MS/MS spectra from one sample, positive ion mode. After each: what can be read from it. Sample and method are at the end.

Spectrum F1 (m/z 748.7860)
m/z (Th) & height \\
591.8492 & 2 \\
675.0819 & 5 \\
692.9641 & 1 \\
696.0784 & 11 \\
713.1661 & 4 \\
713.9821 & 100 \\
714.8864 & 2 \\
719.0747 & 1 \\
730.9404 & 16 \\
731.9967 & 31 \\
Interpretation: Tentative composition C50H102NO2+. A better scan would help confirm this. Some main peaks are unassigned, so the spectrum may be mixed. Observed at 4255 s.

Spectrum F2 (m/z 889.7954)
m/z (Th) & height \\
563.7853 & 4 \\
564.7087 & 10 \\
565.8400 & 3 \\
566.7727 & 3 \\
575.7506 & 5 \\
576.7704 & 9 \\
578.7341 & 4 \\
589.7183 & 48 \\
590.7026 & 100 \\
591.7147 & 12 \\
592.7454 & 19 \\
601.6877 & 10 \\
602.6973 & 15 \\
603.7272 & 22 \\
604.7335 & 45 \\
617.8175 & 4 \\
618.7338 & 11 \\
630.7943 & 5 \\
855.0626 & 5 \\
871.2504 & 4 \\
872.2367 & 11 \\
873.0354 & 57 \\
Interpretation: Tentative composition C56H106NO6+. What was isolated is the M+1 isotope of that ion. Observed at 4260 s.

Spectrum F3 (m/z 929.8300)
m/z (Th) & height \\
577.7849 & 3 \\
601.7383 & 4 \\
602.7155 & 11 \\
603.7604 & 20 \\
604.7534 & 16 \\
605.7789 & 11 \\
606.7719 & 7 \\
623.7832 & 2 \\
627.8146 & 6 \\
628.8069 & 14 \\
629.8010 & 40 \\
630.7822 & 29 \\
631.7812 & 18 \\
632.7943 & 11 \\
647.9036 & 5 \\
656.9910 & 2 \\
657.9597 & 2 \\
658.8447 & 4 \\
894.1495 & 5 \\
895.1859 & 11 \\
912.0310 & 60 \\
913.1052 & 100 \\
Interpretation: Tentative composition C59H110NO6+. What was isolated is the M+1 isotope of that ion. Observed at 4261 s.

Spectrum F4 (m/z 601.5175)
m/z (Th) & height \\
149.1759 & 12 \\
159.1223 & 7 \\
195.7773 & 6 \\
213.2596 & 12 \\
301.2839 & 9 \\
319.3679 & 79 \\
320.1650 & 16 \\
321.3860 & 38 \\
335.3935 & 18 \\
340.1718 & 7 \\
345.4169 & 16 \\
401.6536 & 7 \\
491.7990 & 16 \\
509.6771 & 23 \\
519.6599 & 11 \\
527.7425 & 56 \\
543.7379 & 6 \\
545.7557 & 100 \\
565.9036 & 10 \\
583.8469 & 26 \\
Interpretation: Tentative composition C39H69O4+. Observed at 4263 s.

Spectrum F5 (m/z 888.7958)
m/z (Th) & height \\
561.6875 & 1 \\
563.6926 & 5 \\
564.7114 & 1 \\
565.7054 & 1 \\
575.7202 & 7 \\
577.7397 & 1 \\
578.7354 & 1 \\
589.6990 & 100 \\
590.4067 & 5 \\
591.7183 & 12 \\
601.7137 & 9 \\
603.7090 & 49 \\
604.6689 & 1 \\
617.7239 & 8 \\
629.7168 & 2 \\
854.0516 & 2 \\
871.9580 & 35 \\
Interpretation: Tentative composition C56H106NO6+. A better scan would help confirm this. Observed at 4263 s.

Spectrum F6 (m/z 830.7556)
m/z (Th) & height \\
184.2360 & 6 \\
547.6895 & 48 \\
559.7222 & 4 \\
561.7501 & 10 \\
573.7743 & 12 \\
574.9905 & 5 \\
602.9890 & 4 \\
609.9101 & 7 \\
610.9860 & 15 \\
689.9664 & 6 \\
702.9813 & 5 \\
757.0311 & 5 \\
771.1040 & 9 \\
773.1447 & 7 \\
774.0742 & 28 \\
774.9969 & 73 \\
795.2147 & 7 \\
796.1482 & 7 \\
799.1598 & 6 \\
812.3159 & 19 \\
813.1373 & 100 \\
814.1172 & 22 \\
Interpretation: Tentative composition C53H100NO5+. A better scan would help confirm this. Some main peaks are unassigned, so the spectrum may be mixed. Observed at 4264 s.

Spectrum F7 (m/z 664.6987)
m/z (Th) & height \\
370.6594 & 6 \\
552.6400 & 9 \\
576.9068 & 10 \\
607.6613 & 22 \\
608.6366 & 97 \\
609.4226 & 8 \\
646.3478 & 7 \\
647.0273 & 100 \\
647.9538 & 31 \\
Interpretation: Reads as inorganic or metal-containing ion. A better scan would help confirm this. Observed at 4266 s.

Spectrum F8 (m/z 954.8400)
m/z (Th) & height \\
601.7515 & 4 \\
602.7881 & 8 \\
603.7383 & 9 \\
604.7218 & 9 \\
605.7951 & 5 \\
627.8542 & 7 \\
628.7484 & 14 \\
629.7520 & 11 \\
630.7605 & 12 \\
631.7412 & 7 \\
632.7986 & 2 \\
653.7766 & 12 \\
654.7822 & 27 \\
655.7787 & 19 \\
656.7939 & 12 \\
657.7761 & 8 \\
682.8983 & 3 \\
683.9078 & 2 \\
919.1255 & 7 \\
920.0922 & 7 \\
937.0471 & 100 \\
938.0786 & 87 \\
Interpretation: Tentative composition C61H112NO6+. A better scan would help confirm this. Some main peaks are unassigned, so the spectrum may be mixed. Observed at 4269 s.

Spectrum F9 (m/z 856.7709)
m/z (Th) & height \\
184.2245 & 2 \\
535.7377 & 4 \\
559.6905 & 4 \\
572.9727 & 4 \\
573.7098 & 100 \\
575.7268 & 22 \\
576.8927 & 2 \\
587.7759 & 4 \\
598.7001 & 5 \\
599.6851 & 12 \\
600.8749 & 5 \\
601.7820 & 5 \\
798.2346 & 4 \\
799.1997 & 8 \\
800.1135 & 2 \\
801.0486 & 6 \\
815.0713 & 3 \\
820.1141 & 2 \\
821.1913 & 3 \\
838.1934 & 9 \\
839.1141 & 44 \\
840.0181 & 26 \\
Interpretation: Tentative composition C55H102NO5+. A better scan would help confirm this. Observed at 4272 s.

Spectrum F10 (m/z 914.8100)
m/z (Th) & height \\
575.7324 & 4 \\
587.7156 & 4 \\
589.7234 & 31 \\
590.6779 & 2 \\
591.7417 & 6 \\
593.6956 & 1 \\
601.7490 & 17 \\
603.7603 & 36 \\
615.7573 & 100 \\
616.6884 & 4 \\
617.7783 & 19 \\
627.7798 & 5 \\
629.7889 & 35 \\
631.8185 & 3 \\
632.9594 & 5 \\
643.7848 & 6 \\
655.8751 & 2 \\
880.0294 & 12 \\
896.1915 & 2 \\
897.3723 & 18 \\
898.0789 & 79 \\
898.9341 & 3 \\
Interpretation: Tentative composition C58H108NO6+. A better scan would help confirm this. Observed at 4273 s.

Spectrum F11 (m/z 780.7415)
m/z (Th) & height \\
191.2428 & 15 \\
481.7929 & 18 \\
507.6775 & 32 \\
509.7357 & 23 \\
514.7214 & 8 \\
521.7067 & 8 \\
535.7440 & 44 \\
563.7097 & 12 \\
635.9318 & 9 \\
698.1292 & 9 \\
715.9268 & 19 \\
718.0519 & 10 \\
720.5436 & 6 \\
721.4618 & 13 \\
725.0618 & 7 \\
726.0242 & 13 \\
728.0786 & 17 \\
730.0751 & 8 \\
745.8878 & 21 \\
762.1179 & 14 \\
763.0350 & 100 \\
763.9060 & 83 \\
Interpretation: Tentative composition C49H98NO5+. Observed at 4275 s.

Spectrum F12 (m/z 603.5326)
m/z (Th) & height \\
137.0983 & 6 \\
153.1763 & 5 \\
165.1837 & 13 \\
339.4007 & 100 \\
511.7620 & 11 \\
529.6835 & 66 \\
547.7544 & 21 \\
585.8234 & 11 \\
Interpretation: Tentative composition C39H71O4+. Observed at 4290 s.

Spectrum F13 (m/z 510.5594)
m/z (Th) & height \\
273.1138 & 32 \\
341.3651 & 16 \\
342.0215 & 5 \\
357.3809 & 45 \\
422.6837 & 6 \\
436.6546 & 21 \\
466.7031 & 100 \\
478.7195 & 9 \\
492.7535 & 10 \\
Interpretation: Ion formula C34H72NO+; adduct and structure open. A better scan would help confirm this. Observed at 4291 s.

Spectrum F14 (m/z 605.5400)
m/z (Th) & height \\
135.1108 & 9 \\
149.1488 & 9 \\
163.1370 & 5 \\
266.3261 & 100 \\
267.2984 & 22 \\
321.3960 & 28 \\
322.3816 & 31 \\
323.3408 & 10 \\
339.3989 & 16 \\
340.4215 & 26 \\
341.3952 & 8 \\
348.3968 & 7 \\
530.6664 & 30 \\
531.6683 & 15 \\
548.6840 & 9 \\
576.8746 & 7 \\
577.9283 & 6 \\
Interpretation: Tentative composition C39H71O4+. What was isolated is the M+2 isotope of that ion. Observed at 4294 s.

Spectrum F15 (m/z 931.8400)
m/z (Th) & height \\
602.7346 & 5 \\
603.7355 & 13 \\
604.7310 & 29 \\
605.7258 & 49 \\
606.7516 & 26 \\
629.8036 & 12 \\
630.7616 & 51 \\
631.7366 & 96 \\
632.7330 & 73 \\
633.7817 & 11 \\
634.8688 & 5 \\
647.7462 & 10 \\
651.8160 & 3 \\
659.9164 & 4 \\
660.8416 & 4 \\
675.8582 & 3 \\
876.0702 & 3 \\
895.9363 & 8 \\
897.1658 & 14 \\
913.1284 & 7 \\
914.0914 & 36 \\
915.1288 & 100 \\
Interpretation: Tentative composition C58H111N2O6+. Another ion of the same compound would help confirm this. Observed at 4294 s.

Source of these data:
Source: Homo sapiens
MS platform: LTQ Orbitrap Velos
Study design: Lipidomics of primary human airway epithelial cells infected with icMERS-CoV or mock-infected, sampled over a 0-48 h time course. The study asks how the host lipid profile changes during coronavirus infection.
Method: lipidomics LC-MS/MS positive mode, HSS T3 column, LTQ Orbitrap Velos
Time: 48 h
Material: primary human airway epithelial cells
Treatment: icMERS-CoV infection
Data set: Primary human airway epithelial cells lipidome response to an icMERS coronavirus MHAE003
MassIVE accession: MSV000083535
